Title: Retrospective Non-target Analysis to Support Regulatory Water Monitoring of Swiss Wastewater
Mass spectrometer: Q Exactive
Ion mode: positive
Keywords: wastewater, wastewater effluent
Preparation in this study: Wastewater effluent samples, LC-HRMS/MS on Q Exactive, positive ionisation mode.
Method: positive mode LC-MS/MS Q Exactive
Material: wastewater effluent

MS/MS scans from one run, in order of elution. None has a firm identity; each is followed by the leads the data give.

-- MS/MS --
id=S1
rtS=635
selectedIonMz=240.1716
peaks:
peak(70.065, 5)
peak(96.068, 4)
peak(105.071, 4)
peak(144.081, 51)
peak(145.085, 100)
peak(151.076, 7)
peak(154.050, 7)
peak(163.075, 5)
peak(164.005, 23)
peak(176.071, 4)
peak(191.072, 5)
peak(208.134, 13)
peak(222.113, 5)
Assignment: Fragments with one fitting formula: 151.076 C9H11O2+, 70.065 C4H8N+. Formula candidates: C12H22N3O2+, score 0.37. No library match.

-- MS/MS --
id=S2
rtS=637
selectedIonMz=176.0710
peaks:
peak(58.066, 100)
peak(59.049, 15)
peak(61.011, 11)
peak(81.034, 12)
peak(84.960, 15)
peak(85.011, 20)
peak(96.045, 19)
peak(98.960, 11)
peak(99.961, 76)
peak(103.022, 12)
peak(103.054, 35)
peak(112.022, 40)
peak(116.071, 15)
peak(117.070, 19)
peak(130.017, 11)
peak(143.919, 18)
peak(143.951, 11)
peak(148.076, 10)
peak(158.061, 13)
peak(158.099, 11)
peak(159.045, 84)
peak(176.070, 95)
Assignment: Mass differences fit NH3 to 159.045, H2O to 158.061, CO to 148.076. Fragments with one fitting formula: 148.076 C9H10NO+, 117.070 C9H9+, 103.054 C8H7+, 96.045 C5H6NO+, 81.034 C5H5O+. No confident formula. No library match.

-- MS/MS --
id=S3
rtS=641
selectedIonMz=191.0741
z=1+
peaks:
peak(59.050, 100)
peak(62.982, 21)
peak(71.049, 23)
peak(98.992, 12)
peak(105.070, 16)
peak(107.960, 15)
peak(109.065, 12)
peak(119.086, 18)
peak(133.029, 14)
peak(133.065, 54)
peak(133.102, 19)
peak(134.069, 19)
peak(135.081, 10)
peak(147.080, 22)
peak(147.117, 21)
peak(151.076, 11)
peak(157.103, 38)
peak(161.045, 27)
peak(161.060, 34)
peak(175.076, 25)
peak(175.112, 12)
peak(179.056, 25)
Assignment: Fragments with one fitting formula: 71.049 C4H7O+, 59.050 C3H7O+. No confident formula. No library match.

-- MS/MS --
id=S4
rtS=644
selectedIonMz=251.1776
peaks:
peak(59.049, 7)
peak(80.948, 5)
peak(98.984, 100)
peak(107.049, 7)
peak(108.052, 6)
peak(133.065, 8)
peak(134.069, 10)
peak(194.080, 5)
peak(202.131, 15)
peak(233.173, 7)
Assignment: Fragments with one fitting formula: 59.049 C3H7O+. No confident formula. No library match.

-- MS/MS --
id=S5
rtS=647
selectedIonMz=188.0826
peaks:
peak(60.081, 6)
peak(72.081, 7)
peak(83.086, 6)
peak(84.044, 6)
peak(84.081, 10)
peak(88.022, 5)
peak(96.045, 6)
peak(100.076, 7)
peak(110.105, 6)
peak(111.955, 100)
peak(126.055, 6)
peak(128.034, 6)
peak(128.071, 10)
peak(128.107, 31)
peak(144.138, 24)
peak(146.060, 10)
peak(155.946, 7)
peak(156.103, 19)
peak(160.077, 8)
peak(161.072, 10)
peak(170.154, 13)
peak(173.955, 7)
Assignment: Fragments with one fitting formula: 146.060 C9H8NO+, 128.107 C7H14NO+, 100.076 C5H10NO+, 96.045 C5H6NO+, 84.081 C5H10N+, 84.044 C4H6NO+, 83.086 C6H11+, 72.081 C4H10N+, 60.081 C3H10N+. No confident formula. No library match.

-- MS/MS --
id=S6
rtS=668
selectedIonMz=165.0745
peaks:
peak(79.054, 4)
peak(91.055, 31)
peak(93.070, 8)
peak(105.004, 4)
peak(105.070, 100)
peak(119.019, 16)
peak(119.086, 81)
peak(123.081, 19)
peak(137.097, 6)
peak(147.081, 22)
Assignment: Fragments with one fitting formula: 119.086 C9H11+, 105.070 C8H9+, 93.070 C7H9+, 91.055 C7H7+. Commonly read as 91.055 (benzyl or tropylium), though other structures fit. No confident formula. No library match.

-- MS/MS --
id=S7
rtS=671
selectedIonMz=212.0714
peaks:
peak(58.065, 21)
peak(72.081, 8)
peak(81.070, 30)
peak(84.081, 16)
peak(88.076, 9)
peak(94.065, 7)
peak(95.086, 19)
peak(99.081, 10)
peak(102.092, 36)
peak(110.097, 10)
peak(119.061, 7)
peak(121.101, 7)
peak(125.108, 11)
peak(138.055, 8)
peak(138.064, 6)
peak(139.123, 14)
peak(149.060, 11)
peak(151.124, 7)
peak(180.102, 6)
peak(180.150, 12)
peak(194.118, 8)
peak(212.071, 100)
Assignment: Fragments with one fitting formula: 119.061 C7H7N2+, 88.076 C4H10NO+, 72.081 C4H10N+, 58.065 C3H8N+. No confident formula. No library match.

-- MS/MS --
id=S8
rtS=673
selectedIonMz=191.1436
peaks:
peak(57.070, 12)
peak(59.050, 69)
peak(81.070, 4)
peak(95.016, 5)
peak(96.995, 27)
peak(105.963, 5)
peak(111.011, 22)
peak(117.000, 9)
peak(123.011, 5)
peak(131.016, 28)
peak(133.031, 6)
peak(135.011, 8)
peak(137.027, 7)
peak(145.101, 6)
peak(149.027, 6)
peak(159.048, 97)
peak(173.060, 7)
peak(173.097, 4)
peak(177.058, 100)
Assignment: Ion formula probably C13H19O+. Much of the strong signal is not assigned to this ion.
